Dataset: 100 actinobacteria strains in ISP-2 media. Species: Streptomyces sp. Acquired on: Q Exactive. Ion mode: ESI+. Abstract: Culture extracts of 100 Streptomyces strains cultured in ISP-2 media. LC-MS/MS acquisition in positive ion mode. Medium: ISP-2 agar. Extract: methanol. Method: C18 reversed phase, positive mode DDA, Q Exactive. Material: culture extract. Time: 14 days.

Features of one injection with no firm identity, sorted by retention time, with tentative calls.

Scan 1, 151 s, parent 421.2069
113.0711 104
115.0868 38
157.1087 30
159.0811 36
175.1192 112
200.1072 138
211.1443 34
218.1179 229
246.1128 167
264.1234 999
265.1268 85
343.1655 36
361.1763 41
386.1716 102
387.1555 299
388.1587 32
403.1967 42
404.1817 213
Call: Mass differences fit NH3 to 404.1817. Fragments with one fitting formula: 113.0711 C5H9N2O+. Tentative formulas, best first: C20H29N4O6+ 0.44. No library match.

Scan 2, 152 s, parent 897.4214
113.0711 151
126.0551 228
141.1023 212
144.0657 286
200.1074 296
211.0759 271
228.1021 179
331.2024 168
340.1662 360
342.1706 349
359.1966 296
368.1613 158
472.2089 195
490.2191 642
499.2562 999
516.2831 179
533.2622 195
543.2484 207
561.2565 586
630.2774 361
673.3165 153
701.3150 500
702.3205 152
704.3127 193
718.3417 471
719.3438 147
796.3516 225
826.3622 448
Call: Fragments with one fitting formula: 144.0657 C6H10NO3+, 141.1023 C7H13N2O+, 126.0551 C6H8NO2+, 113.0711 C5H9N2O+. No formula scored well. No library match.

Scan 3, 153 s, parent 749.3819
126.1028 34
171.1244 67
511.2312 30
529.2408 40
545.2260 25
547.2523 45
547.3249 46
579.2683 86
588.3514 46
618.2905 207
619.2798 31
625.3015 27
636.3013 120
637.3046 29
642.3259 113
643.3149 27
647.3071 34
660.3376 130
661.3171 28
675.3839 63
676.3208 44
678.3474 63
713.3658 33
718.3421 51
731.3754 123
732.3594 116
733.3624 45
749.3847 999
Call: Mass differences fit CH5N to 718.3421, C2H2O3 to 675.3839. No formula scored well. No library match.

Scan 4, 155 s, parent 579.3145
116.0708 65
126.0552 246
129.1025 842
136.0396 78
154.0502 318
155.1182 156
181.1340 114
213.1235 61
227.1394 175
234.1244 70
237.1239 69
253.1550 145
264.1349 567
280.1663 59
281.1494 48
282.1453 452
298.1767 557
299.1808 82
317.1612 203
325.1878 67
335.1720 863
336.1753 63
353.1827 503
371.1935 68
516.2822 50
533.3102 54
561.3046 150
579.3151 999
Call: Mass differences fit H2O to 561.3046. Tentative formulas, best first: C27H43N6O8+ 0.51; C32H43N4O6+ 0.10. Top candidate: [M+H]+ of C27H42N6O8. If C27H43N6O8+: fragments: 561.3046 C27H41N6O7+, 533.3102 C26H41N6O6+, 516.2822 C26H38N5O6+, 371.1935 C16H27N4O6+, 353.1827 C16H25N4O5+, 335.1720 C16H23N4O4+, 325.1878 C15H25N4O4+, 298.1767 C14H24N3O4+, 282.1453 C13H20N3O4+, 280.1663 C14H22N3O3+, 264.1349 C13H18N3O3+, 253.1550 C13H21N2O3+, 237.1239 C12H17N2O3+, 234.1244 C12H16N3O2+, 227.1394 C11H19N2O3+, 213.1235 C10H17N2O3+, 181.1340 C10H17N2O+, 155.1182 C8H15N2O+, 154.0502 C7H8NO3+, 136.0396 C7H6NO2+, 129.1025 C6H13N2O+, 126.0552 C6H8NO2+, 116.0708 C5H10NO2+. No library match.

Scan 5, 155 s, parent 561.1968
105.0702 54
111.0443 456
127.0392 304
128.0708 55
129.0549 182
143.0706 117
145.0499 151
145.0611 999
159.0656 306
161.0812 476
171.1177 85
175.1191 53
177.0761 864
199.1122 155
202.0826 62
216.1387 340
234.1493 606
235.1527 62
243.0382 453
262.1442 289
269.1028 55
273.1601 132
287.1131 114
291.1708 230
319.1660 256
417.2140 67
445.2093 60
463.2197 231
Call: Mass differences fit H3PO4 to 463.2197. Fragments with one fitting formula: 171.1177 C13H15+, 143.0706 C7H11O3+, 129.0549 C6H9O3+, 128.0708 C6H10NO2+, 127.0392 C6H7O3+, 111.0443 C6H7O2+, 105.0702 C8H9+. No formula scored well. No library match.

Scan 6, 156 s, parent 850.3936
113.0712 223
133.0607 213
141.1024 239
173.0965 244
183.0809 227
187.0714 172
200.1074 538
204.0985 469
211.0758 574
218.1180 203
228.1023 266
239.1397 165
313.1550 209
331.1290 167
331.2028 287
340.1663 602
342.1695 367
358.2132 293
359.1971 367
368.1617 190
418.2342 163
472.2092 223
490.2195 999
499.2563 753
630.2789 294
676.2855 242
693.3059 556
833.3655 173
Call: Best ion formula, uncertain: C37H56N9O14+. This ion alone may not settle the call.
Peak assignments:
833.3655 = C37H53N8O14+
358.2132 = C20H28N3O3+
340.1663 = C19H22N3O3+
331.2028 = C19H27N2O3+
313.1550 = C18H21N2O3+
239.1397 = C12H19N2O3+
228.1023 = C14H14NO2+
218.1180 = C13H16NO2+
211.0758 = C14H11O2+
200.1074 = C13H14NO+
187.0714 = C7H11N2O4+
183.0809 = C13H11O+
173.0965 = C12H13O+
141.1024 = C7H13N2O+
133.0607 = C4H9N2O3+
113.0712 = C5H9N2O+

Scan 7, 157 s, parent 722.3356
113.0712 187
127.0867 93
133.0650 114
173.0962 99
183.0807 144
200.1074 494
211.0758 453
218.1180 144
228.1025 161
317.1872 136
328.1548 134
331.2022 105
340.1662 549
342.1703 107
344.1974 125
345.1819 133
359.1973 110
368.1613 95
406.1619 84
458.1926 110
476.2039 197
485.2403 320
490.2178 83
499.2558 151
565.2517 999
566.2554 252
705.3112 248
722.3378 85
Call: Mass differences fit NH3 to 705.3112. Fragments with one fitting formula: 127.0867 C6H11N2O+, 113.0712 C5H9N2O+. Tentative formulas, best first: C32H48N7O12+ 0.11. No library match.

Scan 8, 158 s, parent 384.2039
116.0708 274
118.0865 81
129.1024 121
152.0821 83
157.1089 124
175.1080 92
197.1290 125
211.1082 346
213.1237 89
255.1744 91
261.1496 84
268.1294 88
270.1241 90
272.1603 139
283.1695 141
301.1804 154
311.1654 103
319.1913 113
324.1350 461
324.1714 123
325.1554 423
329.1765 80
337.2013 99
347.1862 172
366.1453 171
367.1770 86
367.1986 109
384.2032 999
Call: Mass differences fit NH3 to 367.1770. Fragments with one fitting formula: 129.1024 C6H13N2O+, 118.0865 C5H12NO2+, 116.0708 C5H10NO2+. Tentative formulas, best first: C20H26N5O3+ 0.24. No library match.

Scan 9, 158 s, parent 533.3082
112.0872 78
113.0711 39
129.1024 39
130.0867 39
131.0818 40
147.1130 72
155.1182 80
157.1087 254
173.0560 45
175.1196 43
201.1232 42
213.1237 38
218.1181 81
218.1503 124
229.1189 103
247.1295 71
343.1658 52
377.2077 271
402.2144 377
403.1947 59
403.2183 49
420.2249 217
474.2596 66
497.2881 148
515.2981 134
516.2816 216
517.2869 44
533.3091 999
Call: Likely formula C26H40N6O6 ([M+H]+, ion C26H41N6O6+).
Peak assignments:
533.3091 = C26H41N6O6+ (precursor)
516.2816 = C26H38N5O6+
515.2981 = C26H39N6O5+
497.2881 = C26H37N6O4+
474.2596 = C25H36N3O6+
420.2249 = C20H30N5O5+
402.2144 = C20H28N5O4+
377.2077 = C20H29N2O5+
343.1658 = C19H23N2O4+
218.1503 = C9H20N3O3+
218.1181 = C13H16NO2+
213.1237 = C10H17N2O3+
201.1232 = C9H17N2O3+
175.1196 = C6H15N4O2+
173.0560 = C6H9N2O4+
157.1087 = C6H13N4O+
155.1182 = C8H15N2O+
147.1130 = C6H15N2O2+
131.0818 = C5H11N2O2+
130.0867 = C6H12NO2+
129.1024 = C6H13N2O+
113.0711 = C5H9N2O+
112.0872 = C5H10N3+

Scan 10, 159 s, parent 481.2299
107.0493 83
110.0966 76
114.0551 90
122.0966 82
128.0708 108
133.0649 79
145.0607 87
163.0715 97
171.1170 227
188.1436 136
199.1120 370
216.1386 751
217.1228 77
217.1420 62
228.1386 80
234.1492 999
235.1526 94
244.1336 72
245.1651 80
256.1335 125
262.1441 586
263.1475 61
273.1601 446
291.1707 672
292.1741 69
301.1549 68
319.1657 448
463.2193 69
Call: Fragments with one fitting formula: 171.1170 C13H15+, 145.0607 C5H9N2O3+, 128.0708 C6H10NO2+, 122.0966 C8H12N+, 114.0551 C5H8NO2+, 110.0966 C7H12N+, 107.0493 C7H7O+. Tentative formulas, best first: C22H33N4O8+ 0.20. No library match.

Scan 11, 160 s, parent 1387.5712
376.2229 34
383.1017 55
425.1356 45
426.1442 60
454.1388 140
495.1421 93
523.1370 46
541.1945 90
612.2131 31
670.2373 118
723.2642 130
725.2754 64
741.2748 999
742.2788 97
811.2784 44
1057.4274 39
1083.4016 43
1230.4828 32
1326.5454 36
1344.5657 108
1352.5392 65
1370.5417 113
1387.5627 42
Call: Mass differences fit NH3 to 1370.5417, HNCO to 1344.5657. No formula scored well. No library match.

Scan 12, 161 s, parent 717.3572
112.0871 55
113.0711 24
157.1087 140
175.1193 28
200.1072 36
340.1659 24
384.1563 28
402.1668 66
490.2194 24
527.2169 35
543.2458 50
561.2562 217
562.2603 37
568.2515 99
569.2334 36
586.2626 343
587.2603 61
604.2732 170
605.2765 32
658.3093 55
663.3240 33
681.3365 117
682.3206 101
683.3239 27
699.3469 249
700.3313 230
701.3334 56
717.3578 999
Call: Best ion formula, uncertain: C33H49N8O10+.
Peak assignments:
717.3578 = C33H49N8O10+ (precursor)
700.3313 = C33H46N7O10+
699.3469 = C33H47N8O9+
682.3206 = C33H44N7O9+
681.3365 = C33H45N8O8+
663.3240 = C33H43N8O7+
658.3093 = C32H44N5O10+
604.2732 = C27H38N7O9+
561.2562 = C27H37N4O9+
543.2458 = C27H35N4O8+
490.2194 = C24H32N3O8+
402.1668 = C20H24N3O6+
340.1659 = C19H22N3O3+
200.1072 = C13H14NO+
175.1193 = C6H15N4O2+
157.1087 = C6H13N4O+
113.0711 = C5H9N2O+
112.0871 = C5H10N3+

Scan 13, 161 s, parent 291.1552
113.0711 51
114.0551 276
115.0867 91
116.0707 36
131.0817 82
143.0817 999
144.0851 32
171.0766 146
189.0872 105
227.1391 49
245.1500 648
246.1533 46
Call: Mass differences fit CH2O2 to 245.1500. Tentative formulas, best first: C12H23N2O6+ 0.89. Top candidate: [M+H]+ of C12H22N2O6. If C12H23N2O6+: main product ions: 245.1500 C11H21N2O4+, 227.1391 C11H19N2O3+, 189.0872 C7H13N2O4+, 171.0766 C7H11N2O3+, 143.0817 C6H11N2O2+, 131.0817 C5H11N2O2+, 115.0867 C5H11N2O+, 114.0551 C5H8NO2+, 113.0711 C5H9N2O+. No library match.

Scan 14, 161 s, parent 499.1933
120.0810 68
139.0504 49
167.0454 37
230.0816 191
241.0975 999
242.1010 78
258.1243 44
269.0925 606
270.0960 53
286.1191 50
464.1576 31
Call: Fragments with one fitting formula: 120.0810 C8H10N+. Tentative formulas, best first: C22H31N2O11+ 0.33. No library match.

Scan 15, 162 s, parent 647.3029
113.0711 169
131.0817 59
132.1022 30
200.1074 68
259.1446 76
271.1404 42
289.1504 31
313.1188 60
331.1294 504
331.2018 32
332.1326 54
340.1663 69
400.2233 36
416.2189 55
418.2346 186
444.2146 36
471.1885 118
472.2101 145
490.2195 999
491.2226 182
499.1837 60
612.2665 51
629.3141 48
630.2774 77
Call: Fragments with one fitting formula: 131.0817 C5H11N2O2+, 113.0711 C5H9N2O+. Tentative formulas, best first: C29H47N2O14+ 0.28. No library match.

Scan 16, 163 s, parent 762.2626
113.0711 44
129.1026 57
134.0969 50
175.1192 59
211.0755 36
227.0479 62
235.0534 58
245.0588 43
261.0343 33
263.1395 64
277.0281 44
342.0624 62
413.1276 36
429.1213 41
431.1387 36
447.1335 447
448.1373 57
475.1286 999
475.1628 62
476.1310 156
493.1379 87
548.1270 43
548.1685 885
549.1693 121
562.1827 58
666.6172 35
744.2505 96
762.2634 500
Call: Fragments with one fitting formula: 134.0969 C9H12N+, 129.1026 C6H13N2O+. No formula scored well. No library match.

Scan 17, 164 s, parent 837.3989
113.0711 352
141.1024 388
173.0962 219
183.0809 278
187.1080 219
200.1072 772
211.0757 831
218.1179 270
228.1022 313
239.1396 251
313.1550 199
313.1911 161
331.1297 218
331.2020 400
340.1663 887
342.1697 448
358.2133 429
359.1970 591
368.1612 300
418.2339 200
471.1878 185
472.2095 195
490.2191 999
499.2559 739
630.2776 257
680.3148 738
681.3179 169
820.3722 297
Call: Mass differences fit NH3 to 820.3722. Fragments with one fitting formula: 141.1024 C7H13N2O+, 113.0711 C5H9N2O+. No formula scored well. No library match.

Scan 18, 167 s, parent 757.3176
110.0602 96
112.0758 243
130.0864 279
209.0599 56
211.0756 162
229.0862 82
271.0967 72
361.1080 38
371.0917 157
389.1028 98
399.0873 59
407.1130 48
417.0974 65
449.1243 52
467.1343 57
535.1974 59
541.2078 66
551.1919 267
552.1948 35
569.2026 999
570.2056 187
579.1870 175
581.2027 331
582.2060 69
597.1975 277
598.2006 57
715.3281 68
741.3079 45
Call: Fragments with one fitting formula: 130.0864 C6H12NO2+, 112.0758 C6H10NO+, 110.0602 C6H8NO+. Tentative formulas, best first: C38H49N2O14+ 0.09. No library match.

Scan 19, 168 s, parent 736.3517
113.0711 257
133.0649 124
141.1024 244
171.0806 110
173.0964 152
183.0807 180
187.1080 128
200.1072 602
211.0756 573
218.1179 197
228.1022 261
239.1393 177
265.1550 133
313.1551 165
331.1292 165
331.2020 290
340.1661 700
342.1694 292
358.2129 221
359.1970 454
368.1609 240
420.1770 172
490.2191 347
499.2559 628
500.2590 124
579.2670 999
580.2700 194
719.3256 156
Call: Best ion formula, uncertain: C33H50N7O12+. This ion alone may not settle the call.
Peak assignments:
719.3256 = C33H47N6O12+
490.2191 = C24H32N3O8+
420.1770 = C20H26N3O7+
358.2129 = C20H28N3O3+
340.1661 = C19H22N3O3+
331.2020 = C19H27N2O3+
313.1551 = C18H21N2O3+
265.1550 = C14H21N2O3+
239.1393 = C12H19N2O3+
228.1022 = C14H14NO2+
218.1179 = C13H16NO2+
211.0756 = C14H11O2+
200.1072 = C13H14NO+
187.1080 = C8H15N2O3+
183.0807 = C13H11O+
173.0964 = C12H13O+
171.0806 = C12H11O+
141.1024 = C7H13N2O+
133.0649 = C9H9O+
113.0711 = C5H9N2O+
